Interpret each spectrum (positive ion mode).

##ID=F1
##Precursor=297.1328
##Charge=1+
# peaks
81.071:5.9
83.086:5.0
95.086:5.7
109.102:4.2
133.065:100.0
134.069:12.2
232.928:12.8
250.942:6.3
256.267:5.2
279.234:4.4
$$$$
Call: Fragment formulas: 133.065 C9H9O+, 81.071 C6H9+. Tentative composition C15H21O6+. Confidence 0.51. RT 4.7 min.

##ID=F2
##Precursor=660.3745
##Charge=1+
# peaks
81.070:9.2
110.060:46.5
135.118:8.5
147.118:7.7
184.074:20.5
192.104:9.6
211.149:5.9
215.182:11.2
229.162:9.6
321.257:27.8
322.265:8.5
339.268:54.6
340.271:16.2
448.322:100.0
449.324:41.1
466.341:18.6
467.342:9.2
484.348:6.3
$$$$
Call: Fragments: 448.322 C30H42NO2+, 339.268 C24H35O+, 321.257 C24H33+, 211.149 C16H19+, 110.060 C6H8NO+, 81.070 C6H9+. Tentative composition C36H54NO10+. Likely class: Steroids and steroid derivatives. Confidence 0.69. RT 4.7 min.

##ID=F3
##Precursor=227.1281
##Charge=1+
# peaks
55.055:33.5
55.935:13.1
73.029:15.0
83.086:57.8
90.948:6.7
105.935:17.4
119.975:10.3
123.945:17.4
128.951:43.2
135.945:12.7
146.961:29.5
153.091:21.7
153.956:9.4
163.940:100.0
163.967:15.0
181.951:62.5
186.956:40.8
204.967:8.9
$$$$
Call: Fragment formulas: 83.086 C6H11+, 55.055 C4H7+. The ion is C12H19O4+. Much of the strong signal is not assigned to this ion. RT 4.7 min.

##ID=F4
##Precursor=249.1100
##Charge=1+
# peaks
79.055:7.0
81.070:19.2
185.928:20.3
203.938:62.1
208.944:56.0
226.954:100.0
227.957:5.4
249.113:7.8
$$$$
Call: Tentative composition C12H18NaO4+. This ion alone may not settle the call. Much of the strong signal is not assigned to this ion. RT 4.7 min.

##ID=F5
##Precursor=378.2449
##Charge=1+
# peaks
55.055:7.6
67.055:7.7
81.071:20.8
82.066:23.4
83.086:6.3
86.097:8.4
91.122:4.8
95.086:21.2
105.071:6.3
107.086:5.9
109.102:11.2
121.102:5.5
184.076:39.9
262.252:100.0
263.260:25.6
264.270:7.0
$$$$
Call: Formula candidates: C22H36NO2S+ (96% of fragment height). Top candidate: [M+H]+ of C22H35NO2S. If C22H36NO2S+: peaks explained: 262.252 C18H32N+, 184.076 C12H10NO+, 109.102 C8H13+, 95.086 C7H11+, 82.066 C5H8N+, 81.071 C6H9+. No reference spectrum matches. RT 4.7 min.

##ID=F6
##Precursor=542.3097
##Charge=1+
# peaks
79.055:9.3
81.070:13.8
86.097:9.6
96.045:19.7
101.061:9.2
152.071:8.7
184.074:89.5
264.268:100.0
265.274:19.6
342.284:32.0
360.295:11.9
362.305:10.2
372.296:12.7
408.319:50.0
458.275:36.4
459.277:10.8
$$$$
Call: Tentative composition C24H49NO10P+. A better scan would help confirm this. Confidence 0.71. RT 4.7 min.

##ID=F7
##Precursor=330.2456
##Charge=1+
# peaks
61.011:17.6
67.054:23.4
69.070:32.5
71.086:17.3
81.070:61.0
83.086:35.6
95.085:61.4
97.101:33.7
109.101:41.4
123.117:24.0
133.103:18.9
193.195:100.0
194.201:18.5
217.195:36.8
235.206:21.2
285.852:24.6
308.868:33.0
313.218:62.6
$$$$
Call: Neutral losses: NH3 to 313.218. Fragments with one fitting formula: 109.101 C8H13+, 97.101 C7H13+, 95.085 C7H11+, 83.086 C6H11+, 81.070 C6H9+. Formula candidates: C18H36NO2S+ (76% of fragment height). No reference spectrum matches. RT 4.7 min.

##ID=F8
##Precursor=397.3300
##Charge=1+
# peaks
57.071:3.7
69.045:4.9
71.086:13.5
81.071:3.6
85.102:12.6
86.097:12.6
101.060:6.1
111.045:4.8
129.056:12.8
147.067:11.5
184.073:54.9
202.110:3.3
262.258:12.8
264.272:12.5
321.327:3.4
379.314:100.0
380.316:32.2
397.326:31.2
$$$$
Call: Fragments with one fitting formula: 101.060 C5H9O2+, 86.097 C5H12N+, 85.102 C6H13+, 71.086 C5H11+. No formula scored well. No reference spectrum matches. RT 4.7 min.

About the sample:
Sample origin: Homo sapiens
MS platform: Q Exactive
Preparation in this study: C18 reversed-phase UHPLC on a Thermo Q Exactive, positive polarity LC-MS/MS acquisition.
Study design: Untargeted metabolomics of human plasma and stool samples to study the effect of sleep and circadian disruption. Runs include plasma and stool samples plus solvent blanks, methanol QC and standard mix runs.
Material: blood plasma
Method: C18 RP-UHPLC, positive mode, Q Exactive
Title: ONR HumanStudy
